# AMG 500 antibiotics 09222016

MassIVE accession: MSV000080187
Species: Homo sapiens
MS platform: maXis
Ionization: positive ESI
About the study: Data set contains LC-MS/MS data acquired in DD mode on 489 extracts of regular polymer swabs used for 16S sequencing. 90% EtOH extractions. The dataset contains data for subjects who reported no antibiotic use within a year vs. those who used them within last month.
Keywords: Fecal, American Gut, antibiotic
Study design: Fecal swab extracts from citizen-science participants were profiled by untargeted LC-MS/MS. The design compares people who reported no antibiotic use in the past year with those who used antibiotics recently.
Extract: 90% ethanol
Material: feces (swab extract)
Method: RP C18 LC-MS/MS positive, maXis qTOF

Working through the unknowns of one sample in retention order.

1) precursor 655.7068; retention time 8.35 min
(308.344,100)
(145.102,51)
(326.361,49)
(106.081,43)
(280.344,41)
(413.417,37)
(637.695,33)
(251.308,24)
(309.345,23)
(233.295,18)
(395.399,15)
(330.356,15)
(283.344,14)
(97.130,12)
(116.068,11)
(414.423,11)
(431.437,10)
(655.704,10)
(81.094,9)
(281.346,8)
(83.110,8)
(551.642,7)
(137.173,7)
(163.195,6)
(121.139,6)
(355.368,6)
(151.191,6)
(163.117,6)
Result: Mass differences fit H2O to 637.695. Small ions: 145.102 C11H13+. No confident formula. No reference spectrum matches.

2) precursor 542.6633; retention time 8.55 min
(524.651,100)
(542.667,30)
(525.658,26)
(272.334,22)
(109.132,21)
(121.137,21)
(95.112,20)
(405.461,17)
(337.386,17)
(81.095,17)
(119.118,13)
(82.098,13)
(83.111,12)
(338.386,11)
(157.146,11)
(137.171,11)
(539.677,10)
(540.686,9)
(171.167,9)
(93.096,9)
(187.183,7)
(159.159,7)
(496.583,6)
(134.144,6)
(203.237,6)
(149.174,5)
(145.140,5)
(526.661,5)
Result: Mass differences fit H2O to 524.651. Small ions: 159.159 C7H19N4+, 119.118 C5H15N2O+. No confident formula. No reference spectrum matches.

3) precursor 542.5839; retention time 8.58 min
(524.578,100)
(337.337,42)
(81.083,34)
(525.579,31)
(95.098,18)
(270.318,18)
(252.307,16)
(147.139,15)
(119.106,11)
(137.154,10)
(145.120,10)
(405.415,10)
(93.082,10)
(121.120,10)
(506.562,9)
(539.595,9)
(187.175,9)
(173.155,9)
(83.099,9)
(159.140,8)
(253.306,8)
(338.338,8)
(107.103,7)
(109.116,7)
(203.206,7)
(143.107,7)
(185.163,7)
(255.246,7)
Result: Small ions: 143.107 C8H15O2+, 119.106 C6H15O2+. No confident formula. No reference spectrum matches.

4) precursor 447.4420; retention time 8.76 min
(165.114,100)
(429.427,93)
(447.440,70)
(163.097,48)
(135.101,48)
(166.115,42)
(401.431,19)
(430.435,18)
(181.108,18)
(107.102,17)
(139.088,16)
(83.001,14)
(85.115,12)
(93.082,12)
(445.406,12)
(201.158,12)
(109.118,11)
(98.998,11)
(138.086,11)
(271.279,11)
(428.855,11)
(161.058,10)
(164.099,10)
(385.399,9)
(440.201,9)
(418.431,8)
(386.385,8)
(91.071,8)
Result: Small ions: 135.101 C6H15O3+. No confident formula. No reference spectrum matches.

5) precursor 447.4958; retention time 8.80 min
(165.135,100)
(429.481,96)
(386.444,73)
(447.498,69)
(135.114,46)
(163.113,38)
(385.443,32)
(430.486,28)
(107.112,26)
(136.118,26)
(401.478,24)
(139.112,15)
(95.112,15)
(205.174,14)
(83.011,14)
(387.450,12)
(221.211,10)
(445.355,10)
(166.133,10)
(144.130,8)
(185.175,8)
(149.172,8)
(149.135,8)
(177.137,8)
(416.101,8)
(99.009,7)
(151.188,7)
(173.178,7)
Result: Small ions: 163.113 C11H15O+, 139.112 C9H15O+. No confident formula. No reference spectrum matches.

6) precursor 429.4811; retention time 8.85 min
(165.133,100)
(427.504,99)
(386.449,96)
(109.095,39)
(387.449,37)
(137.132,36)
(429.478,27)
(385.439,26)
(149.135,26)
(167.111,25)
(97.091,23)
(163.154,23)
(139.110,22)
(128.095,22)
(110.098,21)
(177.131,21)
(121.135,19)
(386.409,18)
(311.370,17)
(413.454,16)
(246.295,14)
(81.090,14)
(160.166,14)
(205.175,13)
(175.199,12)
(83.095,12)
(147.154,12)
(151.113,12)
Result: Small ions: 163.154 C6H19N4O+, 137.132 C10H17+. No confident formula. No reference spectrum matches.

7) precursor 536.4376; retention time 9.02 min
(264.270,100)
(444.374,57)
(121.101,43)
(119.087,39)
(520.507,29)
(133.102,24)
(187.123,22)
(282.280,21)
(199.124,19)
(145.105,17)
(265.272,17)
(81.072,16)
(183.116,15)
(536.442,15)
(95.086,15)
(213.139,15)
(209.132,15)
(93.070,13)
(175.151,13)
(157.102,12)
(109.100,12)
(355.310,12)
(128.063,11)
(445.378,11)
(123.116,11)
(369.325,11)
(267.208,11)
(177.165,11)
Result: Small ions: 157.102 C12H13+, 121.101 C9H13+, 95.086 C7H11+, 93.070 C7H9+. No confident formula. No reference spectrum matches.

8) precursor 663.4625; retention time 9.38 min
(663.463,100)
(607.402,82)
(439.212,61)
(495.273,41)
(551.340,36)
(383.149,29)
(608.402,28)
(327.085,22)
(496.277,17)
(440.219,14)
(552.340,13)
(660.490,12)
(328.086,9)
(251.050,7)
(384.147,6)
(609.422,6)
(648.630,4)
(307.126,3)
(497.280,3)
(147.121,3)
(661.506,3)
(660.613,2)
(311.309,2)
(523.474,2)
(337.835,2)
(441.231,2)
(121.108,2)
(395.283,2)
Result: Mass differences fit C4H8 to 607.402. Formula candidates: C42H63O6+ (62% of fragment height). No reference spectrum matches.

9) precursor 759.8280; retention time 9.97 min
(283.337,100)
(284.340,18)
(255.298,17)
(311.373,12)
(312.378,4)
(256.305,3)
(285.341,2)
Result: Formula candidates: C53H107O+ (37% of fragment height). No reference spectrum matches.
